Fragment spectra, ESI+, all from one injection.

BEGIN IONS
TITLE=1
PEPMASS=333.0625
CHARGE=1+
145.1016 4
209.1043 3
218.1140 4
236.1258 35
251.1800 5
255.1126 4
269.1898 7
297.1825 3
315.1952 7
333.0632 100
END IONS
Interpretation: Ion formula C12H14N4NaO4S+; adduct and structure open. This ion alone may not settle the call. Observed at 233 s.

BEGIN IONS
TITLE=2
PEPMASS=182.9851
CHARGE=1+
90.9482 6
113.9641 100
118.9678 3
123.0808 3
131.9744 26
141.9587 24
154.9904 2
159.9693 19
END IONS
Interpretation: Reads as inorganic or metal-containing ion. Estimated probability 0.80. Observed at 234 s.

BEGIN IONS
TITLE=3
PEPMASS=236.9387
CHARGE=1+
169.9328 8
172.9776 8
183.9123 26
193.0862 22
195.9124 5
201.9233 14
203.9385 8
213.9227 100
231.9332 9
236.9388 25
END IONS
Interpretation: Reads as inorganic or metal-containing ion. Estimated probability 0.80. Observed at 236 s.

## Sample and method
Sample origin: Mus musculus
MS platform: Q Exactive
Sample: health: healthy; extract: methanol-water (4:1); treatment: normal diet (control); time: day 4; diet phase: returned to normal diet; material: feces; method: C18 reverse phase, ESI positive, Q Exactive, microflow
Dataset: 09182020 Mouse diet study microflow
